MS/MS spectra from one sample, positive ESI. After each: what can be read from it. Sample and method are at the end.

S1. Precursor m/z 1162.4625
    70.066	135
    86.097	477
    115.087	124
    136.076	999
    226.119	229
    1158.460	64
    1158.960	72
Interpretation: Small ions: 136.076 C8H10NO+, 115.087 C5H11N2O+, 86.097 C5H12N+, 70.066 C4H8N+. Commonly read as 136.076 (tyrosine immonium), 86.097 (leucine or isoleucine immonium), though other structures fit. No formula scored well. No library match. tR 8.2 min.

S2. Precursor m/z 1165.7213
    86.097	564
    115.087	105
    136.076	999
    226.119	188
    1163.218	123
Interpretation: Small ions: 115.087 C5H11N2O+, 86.097 C5H12N+. Commonly read as 86.097 (leucine or isoleucine immonium), though other structures fit. No formula scored well. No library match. tR 8.2 min.

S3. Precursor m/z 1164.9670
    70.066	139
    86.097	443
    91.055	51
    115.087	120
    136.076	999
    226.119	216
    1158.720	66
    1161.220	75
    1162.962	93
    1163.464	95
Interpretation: Small ions: 136.076 C8H10NO+, 115.087 C5H11N2O+, 91.055 C7H7+, 86.097 C5H12N+, 70.066 C4H8N+. Commonly read as 136.076 (tyrosine immonium), 86.097 (leucine or isoleucine immonium), though other structures fit. No formula scored well. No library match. tR 8.3 min.

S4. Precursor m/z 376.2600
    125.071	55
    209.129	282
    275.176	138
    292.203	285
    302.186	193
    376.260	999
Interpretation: [M+H]+ of C21H33N3O3, probably CC(C)(C)C(=O)Nc1cc(NC(=O)C(C)(C)C)cc(NC(=O)C(C)(C)C)c1. (p = 0.71). tR 9.9 min.
Peaks: m/z 125.071 C6H9N2O+ | m/z 209.129 C11H17N2O2+ | m/z 275.176 C16H23N2O2+ | m/z 292.203 C16H26N3O2+ (loss of C5H8O) | m/z 302.186 C17H24N3O2+ (loss of C4H10O) | m/z 376.260 precursor
Ranked candidates for C21H33N3O3 [M+H]+: CC(C)(C)C(=O)Nc1cc(NC(=O)C(C)(C)C)cc(NC(=O)C(C)(C)C)c1 0.71 | something else 0.29

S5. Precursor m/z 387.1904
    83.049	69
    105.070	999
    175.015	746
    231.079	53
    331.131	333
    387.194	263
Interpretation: Best ion formula, uncertain: C21H27N2O5+. A better scan would help confirm this. (p = 0.73). tR 10.0 min.
Peaks: m/z 83.049 C5H7O+ | m/z 105.070 C8H9+ | m/z 331.131 C17H19N2O5+ (loss of C4H8) | m/z 387.194 precursor
Ranked candidates for C21H26N2O5 [M+H]+: COc1cc(C(=O)N(CCCC(=O)O)C(=O)C(C)C(C)C)c2ccccc2n1 0.12 | something else 0.88

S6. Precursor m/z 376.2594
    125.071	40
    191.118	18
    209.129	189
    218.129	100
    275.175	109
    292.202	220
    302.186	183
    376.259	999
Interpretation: [M+H]+ of C21H33N3O3; best candidate, uncertain: CC(C)(C)C(=O)Nc1cc(NC(=O)C(C)(C)C)cc(NC(=O)C(C)(C)C)c1. (p = 0.69). tR 10.4 min.
Peaks: m/z 125.071 C6H9N2O+ | m/z 191.118 C11H15N2O+ | m/z 209.129 C11H17N2O2+ | m/z 218.129 C12H16N3O+ | m/z 275.175 C16H23N2O2+ | m/z 292.202 C16H26N3O2+ (loss of C5H8O) | m/z 302.186 C17H24N3O2+ (loss of C4H10O) | m/z 376.259 precursor
Ranked candidates for C21H33N3O3 [M+H]+: CC(C)(C)C(=O)Nc1cc(NC(=O)C(C)(C)C)cc(NC(=O)C(C)(C)C)c1 0.69 | something else 0.31

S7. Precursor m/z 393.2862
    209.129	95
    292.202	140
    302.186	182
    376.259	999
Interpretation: [M+NH4]+ of C21H33N3O3; best candidate, uncertain: CC(C)(C)C(=O)Nc1cc(NC(=O)C(C)(C)C)cc(NC(=O)C(C)(C)C)c1. (p = 0.65). tR 10.4 min.
Peaks: m/z 209.129 C11H17N2O2+ | m/z 292.202 C16H26N3O2+ | m/z 376.259 C21H34N3O3+ (loss of NH3)
Ranked candidates for C21H33N3O3 [M+NH4]+: CC(C)(C)C(=O)Nc1cc(NC(=O)C(C)(C)C)cc(NC(=O)C(C)(C)C)c1 0.65 | N-[3,5-bis(2-methylbutanoylamino)phenyl]-2-methylbutanamide, CCC(C)C(=O)Nc1cc(NC(=O)C(C)CC)cc(NC(=O)C(C)CC)c1 0.05 | something else 0.30

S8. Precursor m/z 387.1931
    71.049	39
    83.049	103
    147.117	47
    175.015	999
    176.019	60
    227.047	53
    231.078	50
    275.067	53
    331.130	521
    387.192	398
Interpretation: Best ion formula, uncertain: C21H27N2O5+. tR 11.0 min.

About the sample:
Organism: Orbicella faveolata
Acquired on: impact II
Preparation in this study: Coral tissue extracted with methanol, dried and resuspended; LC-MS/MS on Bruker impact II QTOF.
Sample: time: Fall; setting: Sand; health: healthy (SCTLD absent); material: coral tissue extract
Project: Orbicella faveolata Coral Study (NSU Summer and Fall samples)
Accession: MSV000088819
